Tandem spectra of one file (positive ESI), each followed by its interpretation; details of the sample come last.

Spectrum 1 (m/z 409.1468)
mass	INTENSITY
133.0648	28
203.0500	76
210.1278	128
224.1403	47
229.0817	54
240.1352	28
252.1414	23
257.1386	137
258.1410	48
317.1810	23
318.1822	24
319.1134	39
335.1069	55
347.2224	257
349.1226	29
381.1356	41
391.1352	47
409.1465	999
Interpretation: Neutral losses: C2H4O2 to 349.1226, C6H12O6 to 229.0817. It comes off at 234 s.

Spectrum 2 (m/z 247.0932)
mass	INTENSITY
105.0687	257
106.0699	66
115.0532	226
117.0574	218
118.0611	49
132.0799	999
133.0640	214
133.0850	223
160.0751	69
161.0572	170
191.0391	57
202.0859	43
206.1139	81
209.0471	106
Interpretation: Ion formula C12H16NaO4+; adduct and structure open. Another ion of the same compound would help confirm this. Some main peaks are unassigned, so the spectrum may be mixed. It comes off at 251 s.

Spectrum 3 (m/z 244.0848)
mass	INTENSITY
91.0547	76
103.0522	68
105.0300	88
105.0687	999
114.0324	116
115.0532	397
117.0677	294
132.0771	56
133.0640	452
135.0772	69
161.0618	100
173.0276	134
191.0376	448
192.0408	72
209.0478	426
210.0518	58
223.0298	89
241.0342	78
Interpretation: Small ions: 115.0532 C9H7+, 105.0687 C8H9+. It comes off at 257 s.

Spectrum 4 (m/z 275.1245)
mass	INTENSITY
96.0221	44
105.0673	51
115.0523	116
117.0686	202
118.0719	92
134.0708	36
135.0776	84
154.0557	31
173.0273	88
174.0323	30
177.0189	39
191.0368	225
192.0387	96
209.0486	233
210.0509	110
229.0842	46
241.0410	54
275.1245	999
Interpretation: Small ions: 117.0686 C9H9+. It comes off at 337 s.

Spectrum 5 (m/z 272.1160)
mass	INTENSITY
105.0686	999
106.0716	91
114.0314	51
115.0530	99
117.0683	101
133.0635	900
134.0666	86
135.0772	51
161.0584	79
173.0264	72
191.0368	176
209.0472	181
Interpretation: Small ions: 117.0683 C9H9+, 115.0530 C9H7+, 105.0686 C8H9+. It comes off at 342 s.

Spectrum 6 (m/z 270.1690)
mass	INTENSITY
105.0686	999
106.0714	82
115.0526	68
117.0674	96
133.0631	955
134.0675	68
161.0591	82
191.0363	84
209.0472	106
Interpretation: Assigned ions: 133.0631 C9H9O+, 115.0526 C9H7+, 105.0686 C8H9+. Tentative composition C14H24NO4+. Confidence 0.83. It comes off at 343 s.

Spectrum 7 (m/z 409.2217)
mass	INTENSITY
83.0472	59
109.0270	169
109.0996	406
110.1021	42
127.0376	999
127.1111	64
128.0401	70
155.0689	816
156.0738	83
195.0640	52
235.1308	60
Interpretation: Small ions: 127.1111 C8H15O+, 109.0996 C8H13+. It comes off at 363 s.

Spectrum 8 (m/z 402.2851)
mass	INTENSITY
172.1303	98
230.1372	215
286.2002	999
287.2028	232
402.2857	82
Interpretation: Assigned ions: 286.2002 C15H28NO4+, 230.1372 C11H20NO4+. [M+H]+ of C21H39NO6; best candidate, uncertain: butyl 3-[bis(3-butoxy-3-oxopropyl)amino]propanoate, CCCCOC(=O)CCN(CCC(=O)OCCCC)CCC(=O)OCCCC. Confidence 0.54. It comes off at 377 s.
Possible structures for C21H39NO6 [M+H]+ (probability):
butyl 3-[bis(3-butoxy-3-oxopropyl)amino]propanoate, CCCCOC(=O)CCN(CCC(=O)OCCCC)CCC(=O)OCCCC (0.54)
CC(C)COC(=O)CCN(CCC(=O)OCC(C)C)CCC(=O)OCC(C)C (0.09)
not listed (0.37)

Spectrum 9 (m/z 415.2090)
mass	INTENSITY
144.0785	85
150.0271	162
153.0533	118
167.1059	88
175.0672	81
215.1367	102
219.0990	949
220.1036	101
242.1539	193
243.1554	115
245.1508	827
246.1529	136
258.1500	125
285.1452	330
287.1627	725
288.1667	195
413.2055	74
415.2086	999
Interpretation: Tentative composition C24H31O6+. This scan alone may not settle the call. Confidence 0.64. It comes off at 404 s.

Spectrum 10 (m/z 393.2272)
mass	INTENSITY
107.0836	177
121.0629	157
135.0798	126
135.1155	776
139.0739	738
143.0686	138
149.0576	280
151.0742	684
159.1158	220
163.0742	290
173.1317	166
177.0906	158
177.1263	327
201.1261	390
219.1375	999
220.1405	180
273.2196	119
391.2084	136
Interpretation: Fragments: 201.1261 C14H17O+, 151.0742 C9H11O2+, 139.0739 C8H11O2+, 135.1155 C10H15+. Tentative composition C22H33O6+. Confidence 0.57. It comes off at 405 s.
Possible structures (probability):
Preleosibirone A, (rel)-, CC(=O)OC1CCC2(C)C(C(O)C(=O)C(C)C23CCC2(C=COC2)O3)C1(C)C as [M+H]+ (0.21)
Forskolin, C=CC1(C)CC(=O)C2(O)C(C)(O1)C(OC(C)=O)C(O)C1C(C)(C)CCC(O)C12C as [M+H-H2O]+ (0.04)
not listed (0.75)

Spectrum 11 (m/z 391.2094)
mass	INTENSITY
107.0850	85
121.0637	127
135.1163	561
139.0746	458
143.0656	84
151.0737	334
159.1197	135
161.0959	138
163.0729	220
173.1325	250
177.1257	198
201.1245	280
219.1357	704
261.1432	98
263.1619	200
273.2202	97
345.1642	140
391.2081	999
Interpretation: Neutral losses: C2H6O to 345.1642. Small ions: 135.1163 C10H15+, 107.0850 C8H11+. It comes off at 406 s.

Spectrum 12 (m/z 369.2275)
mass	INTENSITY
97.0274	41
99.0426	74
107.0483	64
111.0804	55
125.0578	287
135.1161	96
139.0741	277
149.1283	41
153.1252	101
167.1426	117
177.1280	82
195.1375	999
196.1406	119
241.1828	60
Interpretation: Small ions: 167.1426 C11H19O+, 135.1161 C10H15+, 111.0804 C7H11O+. It comes off at 407 s.

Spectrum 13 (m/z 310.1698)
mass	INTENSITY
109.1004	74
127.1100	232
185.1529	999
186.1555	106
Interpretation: Small ions: 109.1004 C8H13+. Formula candidates: C13H28NO5S+ (score 0.15, explains 77%). It comes off at 418 s.

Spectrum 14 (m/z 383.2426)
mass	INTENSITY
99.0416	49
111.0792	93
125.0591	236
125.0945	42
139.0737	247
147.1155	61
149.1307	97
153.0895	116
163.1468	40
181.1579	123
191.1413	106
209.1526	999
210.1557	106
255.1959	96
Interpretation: Assigned ions: 209.1526 C13H21O2+, 191.1413 C13H19O+, 181.1579 C12H21O+, 153.0895 C9H13O2+, 139.0737 C8H11O2+, 125.0591 C7H9O2+. Tentative composition C21H35O6+. Confidence 0.59. It comes off at 433 s.

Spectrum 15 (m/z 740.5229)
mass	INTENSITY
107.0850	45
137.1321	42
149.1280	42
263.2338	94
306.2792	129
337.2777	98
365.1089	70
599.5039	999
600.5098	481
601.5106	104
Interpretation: Assigned ions: 365.1089 C18H22O6P+, 263.2338 C18H31O+, 137.1321 C10H17+, 107.0850 C8H11+. Ion formula C41H75NO8P+; adduct and structure open. It comes off at 446 s.

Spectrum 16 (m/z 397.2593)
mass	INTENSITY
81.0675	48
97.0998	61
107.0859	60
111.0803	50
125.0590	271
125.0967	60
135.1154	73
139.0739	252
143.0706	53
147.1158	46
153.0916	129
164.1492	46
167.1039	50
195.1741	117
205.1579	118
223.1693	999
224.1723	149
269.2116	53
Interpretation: Small ions: 135.1154 C10H15+, 125.0590 C7H9O2+, 97.0998 C7H13+. It comes off at 450 s.

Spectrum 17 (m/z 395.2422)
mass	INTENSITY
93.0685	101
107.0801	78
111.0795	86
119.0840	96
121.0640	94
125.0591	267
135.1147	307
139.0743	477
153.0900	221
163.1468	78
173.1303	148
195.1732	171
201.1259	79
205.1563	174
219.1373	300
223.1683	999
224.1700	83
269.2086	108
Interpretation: Peaks explained: 223.1683 C14H23O2+, 219.1373 C14H19O2+, 139.0743 C8H11O2+, 135.1147 C10H15+. Likely formula C22H34O6 ([M+H]+, ion C22H35O6+). Confidence 0.78. It comes off at 455 s.

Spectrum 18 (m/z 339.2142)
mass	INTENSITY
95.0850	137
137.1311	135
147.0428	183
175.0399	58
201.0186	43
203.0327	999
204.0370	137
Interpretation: Small ions: 137.1311 C10H17+, 95.0850 C7H11+. It comes off at 458 s.

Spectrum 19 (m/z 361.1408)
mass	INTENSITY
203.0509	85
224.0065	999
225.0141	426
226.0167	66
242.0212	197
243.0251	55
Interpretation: [M+Na]+ of C21H22O4; a weak lead is 8-geranyloxypsoralen, CC(C)=CCCC(C)=CCOc1c2occc2cc2ccc(=O)oc12 or something close to it. Confidence 0.65. It comes off at 458 s.
Possible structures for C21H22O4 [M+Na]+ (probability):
8-geranyloxypsoralen, CC(C)=CCCC(C)=CCOc1c2occc2cc2ccc(=O)oc12 (0.23)
Archangelin, CC1=C(COc2c3ccoc3cc3oc(=O)ccc23)CCC(C)(C)C1 (0.06)
Bergamottin, CC(C)=CCCC(C)=CCOc1c2ccoc2cc2oc(=O)ccc12 (0.06)
CC1=C(COc2c3occc3cc3ccc(=O)oc23)CC(C)(C)CC1 (0.03)
not listed (0.62)

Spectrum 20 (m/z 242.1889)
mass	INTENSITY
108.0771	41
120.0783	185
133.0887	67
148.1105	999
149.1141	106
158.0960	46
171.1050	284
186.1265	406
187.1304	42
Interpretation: Formula candidates: C17H24N+ (score 0.53, explains 47%). Top candidate: [M+H]+ of C17H23N. Assuming C17H24N+: fragments: 186.1265 C13H16N+, 158.0960 C11H12N+, 148.1105 C10H14N+. It comes off at 469 s.

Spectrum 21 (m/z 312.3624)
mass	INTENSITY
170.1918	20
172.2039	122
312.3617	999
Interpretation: Ion formula C21H46N+; adduct and structure open. Likely class: Organonitrogen compounds. This scan alone may not settle the call. Confidence 0.97. It comes off at 470 s.
Possible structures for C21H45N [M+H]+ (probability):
N-Methyldidecylamine, CCCCCCCCCCN(C)CCCCCCCCCC (0.22)
not listed (0.78)

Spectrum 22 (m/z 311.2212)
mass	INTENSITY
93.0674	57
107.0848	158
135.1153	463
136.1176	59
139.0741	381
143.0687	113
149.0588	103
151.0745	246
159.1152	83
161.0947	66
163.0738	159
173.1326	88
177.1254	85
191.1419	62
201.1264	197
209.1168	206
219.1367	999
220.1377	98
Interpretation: Fragments: 163.0738 C10H11O2+, 151.0745 C9H11O2+, 143.0687 C7H11O3+, 139.0741 C8H11O2+, 135.1153 C10H15+, 107.0848 C8H11+. Tentative composition C18H31O4+. Confidence 0.68. It comes off at 473 s.

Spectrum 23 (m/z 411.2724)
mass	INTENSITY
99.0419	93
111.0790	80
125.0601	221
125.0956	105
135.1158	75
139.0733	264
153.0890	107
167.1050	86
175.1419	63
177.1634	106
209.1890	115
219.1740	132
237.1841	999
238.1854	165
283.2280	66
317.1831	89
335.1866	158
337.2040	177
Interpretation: Small ions: 135.1158 C10H15+, 125.0956 C8H13O+. It comes off at 476 s.

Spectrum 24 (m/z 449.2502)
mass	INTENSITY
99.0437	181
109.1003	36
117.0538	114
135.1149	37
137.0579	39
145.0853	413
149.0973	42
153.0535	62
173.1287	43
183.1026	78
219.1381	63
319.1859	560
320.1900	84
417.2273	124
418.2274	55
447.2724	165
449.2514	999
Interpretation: Small ions: 145.0853 C7H13O3+, 135.1149 C10H15+, 117.0538 C5H9O3+, 109.1003 C8H13+, 99.0437 C5H7O2+. It comes off at 492 s.

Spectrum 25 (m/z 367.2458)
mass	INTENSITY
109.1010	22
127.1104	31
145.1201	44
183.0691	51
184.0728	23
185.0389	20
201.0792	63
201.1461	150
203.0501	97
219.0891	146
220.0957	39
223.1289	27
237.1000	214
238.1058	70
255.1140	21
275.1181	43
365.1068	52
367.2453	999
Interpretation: Small ions: 109.1010 C8H13+. It comes off at 493 s.

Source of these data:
Source given for the study: food metagenome
Acquired on: maXis
Method: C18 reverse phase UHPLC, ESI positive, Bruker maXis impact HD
Material: Hard_candy
Extract: ethanol-water (19:1)
Setting: solid material, frozen
Food category: food_source_plant
Dataset: GFOP - Food - Beverage - Data set 1
Repository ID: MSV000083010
